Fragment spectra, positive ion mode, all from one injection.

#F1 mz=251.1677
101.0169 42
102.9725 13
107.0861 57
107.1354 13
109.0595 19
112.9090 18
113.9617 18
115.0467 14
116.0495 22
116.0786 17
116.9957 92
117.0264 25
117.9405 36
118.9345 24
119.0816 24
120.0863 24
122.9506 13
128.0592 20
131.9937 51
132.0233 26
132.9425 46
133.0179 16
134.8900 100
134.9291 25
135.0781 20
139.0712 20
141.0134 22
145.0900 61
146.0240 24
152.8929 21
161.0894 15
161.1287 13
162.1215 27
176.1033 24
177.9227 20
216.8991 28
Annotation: Unknown. Elutes at 6.1 min.

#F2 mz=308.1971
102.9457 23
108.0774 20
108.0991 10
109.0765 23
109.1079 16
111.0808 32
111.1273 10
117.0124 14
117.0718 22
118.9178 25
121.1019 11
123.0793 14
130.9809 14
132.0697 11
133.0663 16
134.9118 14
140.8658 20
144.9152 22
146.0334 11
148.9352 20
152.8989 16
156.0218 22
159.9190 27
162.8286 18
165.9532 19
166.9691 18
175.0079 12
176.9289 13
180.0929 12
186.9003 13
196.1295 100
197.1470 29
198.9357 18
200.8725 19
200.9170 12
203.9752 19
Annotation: Small ions: 121.1019 C9H13+, 111.0808 C7H11O+, 109.0765 C6H9N2+. Elutes at 6.0 min.

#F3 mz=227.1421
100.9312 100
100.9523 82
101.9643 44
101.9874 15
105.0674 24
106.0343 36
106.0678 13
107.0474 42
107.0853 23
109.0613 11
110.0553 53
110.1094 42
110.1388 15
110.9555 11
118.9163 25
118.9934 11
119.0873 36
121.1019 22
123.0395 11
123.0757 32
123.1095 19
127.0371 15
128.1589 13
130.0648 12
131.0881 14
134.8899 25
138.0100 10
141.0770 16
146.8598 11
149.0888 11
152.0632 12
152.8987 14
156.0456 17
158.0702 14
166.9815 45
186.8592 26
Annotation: Small ions: 121.1019 C9H13+, 107.0853 C8H11+. Elutes at 6.5 min.

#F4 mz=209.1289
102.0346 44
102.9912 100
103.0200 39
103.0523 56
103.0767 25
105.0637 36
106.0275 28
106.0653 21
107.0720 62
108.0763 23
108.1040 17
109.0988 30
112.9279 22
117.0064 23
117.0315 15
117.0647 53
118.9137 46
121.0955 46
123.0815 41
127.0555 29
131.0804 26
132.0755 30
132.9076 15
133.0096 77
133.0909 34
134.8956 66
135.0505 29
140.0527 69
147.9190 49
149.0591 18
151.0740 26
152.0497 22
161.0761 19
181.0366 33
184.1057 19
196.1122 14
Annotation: Small ions: 106.0653 C7H8N+. Elutes at 5.9 min.

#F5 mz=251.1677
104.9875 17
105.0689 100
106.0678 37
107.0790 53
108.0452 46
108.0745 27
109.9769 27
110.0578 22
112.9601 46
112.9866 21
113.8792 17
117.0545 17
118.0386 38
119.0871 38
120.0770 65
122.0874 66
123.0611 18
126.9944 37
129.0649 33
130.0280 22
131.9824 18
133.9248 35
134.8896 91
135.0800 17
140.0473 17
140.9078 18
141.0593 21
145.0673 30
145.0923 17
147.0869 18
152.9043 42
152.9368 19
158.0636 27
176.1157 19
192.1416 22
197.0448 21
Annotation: No confident match or formula. Elutes at 6.7 min.

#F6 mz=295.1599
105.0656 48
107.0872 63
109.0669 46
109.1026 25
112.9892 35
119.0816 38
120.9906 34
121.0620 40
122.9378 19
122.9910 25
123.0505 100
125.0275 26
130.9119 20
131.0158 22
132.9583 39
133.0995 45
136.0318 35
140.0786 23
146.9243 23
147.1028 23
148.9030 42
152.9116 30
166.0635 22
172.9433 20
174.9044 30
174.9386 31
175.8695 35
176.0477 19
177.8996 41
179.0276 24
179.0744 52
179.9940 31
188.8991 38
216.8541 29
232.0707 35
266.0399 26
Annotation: Small ions: 119.0816 C4H11N2O2+, 105.0656 C3H9N2O2+. Elutes at 5.6 min.

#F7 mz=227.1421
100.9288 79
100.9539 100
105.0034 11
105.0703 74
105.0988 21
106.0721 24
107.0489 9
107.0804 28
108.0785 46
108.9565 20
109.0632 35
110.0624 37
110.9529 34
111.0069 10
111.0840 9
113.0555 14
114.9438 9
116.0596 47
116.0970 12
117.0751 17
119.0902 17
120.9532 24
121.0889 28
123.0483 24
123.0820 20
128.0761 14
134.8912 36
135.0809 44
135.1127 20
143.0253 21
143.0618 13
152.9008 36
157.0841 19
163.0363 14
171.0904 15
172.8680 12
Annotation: Small ions: 135.1127 C5H15N2O2+, 135.0809 C9H11O+, 105.0703 C8H9+. Elutes at 6.8 min.

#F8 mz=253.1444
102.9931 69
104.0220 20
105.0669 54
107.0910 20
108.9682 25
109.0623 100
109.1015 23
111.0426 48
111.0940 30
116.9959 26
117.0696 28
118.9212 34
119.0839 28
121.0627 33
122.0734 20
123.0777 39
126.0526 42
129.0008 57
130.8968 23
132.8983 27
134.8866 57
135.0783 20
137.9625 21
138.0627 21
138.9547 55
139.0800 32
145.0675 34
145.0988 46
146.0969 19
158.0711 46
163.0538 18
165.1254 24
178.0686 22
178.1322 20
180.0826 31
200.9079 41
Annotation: Small ions: 158.0711 C9H8N3+, 146.0969 C10H12N+, 117.0696 C9H9+, 109.1015 C8H13+. Elutes at 5.7 min.

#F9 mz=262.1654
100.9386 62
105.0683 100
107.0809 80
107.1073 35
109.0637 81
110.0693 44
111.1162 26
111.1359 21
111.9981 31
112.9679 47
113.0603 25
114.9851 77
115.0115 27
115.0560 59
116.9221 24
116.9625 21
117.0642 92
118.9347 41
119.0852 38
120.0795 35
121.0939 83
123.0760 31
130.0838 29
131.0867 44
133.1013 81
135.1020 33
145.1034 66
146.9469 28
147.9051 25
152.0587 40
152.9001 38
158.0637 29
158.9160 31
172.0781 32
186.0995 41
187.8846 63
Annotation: Small ions: 135.1020 C6H15O3+, 113.0603 C6H9O2+, 111.1162 C8H15+. Elutes at 6.4 min.

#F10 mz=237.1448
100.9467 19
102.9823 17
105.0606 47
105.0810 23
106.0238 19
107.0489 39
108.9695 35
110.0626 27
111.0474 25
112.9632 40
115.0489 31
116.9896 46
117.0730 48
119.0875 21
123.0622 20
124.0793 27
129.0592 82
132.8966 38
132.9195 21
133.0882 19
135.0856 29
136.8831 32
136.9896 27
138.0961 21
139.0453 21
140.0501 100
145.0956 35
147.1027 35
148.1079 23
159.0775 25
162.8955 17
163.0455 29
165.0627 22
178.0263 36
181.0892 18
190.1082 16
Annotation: Unassigned. Elutes at 6.7 min.

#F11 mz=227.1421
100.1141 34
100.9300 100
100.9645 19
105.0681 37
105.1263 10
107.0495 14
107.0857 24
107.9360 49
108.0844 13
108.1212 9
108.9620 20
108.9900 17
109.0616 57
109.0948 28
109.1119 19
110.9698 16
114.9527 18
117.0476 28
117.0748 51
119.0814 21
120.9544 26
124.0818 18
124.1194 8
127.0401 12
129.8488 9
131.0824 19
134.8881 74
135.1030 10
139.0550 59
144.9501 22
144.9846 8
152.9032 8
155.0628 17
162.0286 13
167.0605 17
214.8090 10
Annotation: Small ions: 107.0857 C8H11+, 107.0495 C7H7O+. Elutes at 6.9 min.

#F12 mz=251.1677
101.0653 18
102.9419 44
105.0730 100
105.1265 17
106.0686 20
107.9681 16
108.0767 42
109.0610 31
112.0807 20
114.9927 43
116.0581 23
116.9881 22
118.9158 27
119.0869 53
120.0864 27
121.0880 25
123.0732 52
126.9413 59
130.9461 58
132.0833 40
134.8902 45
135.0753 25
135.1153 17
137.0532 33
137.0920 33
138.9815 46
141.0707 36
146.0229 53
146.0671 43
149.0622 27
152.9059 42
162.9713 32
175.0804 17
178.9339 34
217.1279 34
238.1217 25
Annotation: No annotation. Elutes at 5.7 min.

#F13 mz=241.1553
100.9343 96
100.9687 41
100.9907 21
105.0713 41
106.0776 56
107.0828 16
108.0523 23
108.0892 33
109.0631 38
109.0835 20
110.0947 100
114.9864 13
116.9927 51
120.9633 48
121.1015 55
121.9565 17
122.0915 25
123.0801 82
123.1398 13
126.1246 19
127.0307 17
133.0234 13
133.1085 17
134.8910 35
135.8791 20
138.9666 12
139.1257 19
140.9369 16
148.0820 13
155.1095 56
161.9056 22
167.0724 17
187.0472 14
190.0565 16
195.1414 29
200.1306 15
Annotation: Ion formula probably C12H21N2O3+. This scan alone may not settle the call. Much of the strong signal is not assigned to this ion. Elutes at 7.0 min.

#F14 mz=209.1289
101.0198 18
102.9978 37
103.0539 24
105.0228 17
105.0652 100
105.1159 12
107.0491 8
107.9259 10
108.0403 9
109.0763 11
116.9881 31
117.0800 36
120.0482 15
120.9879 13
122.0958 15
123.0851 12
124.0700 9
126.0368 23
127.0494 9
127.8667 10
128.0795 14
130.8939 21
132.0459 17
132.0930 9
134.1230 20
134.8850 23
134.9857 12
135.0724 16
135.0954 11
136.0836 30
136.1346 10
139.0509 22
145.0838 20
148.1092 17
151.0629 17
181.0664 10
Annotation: Ion formula probably C11H17N2O2+. Much of the strong signal is not assigned to this ion. Elutes at 6.2 min.

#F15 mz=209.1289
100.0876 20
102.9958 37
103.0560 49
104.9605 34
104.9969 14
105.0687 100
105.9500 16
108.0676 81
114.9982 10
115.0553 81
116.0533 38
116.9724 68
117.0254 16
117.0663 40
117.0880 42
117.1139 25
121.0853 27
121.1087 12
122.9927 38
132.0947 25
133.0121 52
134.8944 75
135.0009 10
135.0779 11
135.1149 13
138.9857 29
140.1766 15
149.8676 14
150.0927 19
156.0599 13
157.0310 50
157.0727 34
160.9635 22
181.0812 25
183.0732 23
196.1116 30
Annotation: Ion formula probably C11H17N2O2+. Much of the strong signal is not assigned to this ion. Elutes at 6.0 min.

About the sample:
Listed for the study as a whole: rat, mouse
Acquired on: 6530 QTOF/MS
Preparation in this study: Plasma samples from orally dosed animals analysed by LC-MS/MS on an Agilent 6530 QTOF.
Sample metadata: material: plasma
Dataset: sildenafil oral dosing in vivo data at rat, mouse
